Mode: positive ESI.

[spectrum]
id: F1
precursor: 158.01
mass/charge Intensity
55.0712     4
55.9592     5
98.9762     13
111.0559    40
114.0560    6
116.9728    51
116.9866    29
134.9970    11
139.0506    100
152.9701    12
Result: Reads as inorganic or metal-containing ion. This scan alone may not settle the call. Confidence 0.78. Retention 11.3 min.

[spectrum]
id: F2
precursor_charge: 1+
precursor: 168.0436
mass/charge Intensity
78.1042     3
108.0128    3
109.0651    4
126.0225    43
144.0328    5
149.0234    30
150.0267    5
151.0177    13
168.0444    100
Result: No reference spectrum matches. Formula: undetermined. Retention 11.4 min.

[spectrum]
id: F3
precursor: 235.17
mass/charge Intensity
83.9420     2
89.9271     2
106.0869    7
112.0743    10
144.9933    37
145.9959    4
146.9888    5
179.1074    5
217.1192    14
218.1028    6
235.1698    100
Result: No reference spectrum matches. Formula: undetermined. Retention 11.9 min.

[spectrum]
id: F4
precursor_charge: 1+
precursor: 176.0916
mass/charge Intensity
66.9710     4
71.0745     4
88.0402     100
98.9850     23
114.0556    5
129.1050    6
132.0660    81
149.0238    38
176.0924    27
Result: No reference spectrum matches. Formula: undetermined. By mass alone: 132.0660 C5H10NO3+, 88.0402 C3H6NO2+. Retention 11.9 min.

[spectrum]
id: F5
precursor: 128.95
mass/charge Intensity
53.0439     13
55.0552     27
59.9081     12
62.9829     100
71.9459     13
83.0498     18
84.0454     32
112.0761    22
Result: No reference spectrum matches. Formula: undetermined. Retention 12.1 min.

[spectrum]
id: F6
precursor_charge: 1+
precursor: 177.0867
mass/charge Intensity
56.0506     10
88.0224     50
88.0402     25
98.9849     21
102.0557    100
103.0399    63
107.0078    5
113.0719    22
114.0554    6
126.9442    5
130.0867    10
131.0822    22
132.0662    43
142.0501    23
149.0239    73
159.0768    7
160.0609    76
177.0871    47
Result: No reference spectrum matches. Formula: undetermined. By mass alone: 159.0768 C6H11N2O3+, 132.0662 C5H10NO3+, 131.0822 C5H11N2O2+, 114.0554 C5H8NO2+, 113.0719 C5H9N2O+, 103.0399 C4H7O3+, 102.0557 C4H8NO2+, 88.0402 C3H6NO2+. Retention 12.3 min.

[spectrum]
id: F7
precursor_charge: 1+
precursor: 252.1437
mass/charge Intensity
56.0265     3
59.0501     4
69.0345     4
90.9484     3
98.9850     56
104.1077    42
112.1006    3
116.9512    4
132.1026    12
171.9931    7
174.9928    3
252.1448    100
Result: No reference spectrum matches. Formula: undetermined. By mass alone: 132.1026 C6H14NO2+, 104.1077 C5H14NO+, 69.0345 C4H5O+, 59.0501 C3H7O+. Commonly read as 104.1077 (choline), though other structures fit. Retention 12.4 min.

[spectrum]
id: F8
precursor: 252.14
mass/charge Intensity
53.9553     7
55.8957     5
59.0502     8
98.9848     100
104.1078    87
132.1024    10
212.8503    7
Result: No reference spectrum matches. Formula: undetermined. By mass alone: 132.1024 C6H14NO2+, 104.1078 C5H14NO+, 59.0502 C3H7O+. Commonly read as 104.1078 (choline), though other structures fit. Retention 12.6 min.

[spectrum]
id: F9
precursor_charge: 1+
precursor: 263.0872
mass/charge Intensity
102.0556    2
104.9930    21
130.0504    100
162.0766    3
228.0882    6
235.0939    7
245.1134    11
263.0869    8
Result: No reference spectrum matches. Formula: undetermined. By mass alone: 130.0504 C5H8NO3+. Retention 12.7 min.

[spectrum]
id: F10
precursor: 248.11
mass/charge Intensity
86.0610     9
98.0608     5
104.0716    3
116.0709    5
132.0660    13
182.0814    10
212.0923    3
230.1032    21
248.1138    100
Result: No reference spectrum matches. Formula: undetermined. By mass alone: 104.0716 C4H10NO2+, 98.0608 C5H8NO+, 86.0610 C4H8NO+. Retention 12.9 min.

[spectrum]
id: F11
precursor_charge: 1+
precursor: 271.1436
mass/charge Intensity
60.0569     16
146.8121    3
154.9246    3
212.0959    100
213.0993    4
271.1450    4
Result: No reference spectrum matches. Formula: undetermined. Retention 12.9 min.

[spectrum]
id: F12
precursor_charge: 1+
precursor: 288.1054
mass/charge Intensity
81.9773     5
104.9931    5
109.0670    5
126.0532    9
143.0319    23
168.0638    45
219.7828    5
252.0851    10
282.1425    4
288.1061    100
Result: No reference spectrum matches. Formula: undetermined. Retention 12.9 min.

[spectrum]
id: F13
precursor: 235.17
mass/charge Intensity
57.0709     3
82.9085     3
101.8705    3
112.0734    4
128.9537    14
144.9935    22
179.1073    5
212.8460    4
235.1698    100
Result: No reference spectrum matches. Formula: undetermined. By mass alone: 57.0709 C4H9+. Retention 13.0 min.

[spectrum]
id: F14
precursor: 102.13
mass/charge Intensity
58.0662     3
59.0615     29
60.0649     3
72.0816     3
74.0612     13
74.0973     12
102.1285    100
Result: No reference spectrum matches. Formula: undetermined. By mass alone: 74.0973 C4H12N+, 72.0816 C4H10N+, 58.0662 C3H8N+. Retention 13.1 min.

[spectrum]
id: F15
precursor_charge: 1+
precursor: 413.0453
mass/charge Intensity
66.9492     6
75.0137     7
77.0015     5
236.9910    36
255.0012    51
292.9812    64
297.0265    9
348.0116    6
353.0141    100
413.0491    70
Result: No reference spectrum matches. Formula: undetermined. Retention 13.3 min.

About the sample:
Organism: Bradyrhizobium
MS platform: Q Exactive
Preparation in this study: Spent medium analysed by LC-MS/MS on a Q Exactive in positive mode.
Strain: URHA0013
Treatment: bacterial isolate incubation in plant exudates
Method: Q Exactive, positive mode, LC-MS/MS
Material: spent medium
Study: Avena isolates exudates uptake
Keywords: Avena, isolates, exudates, uptake
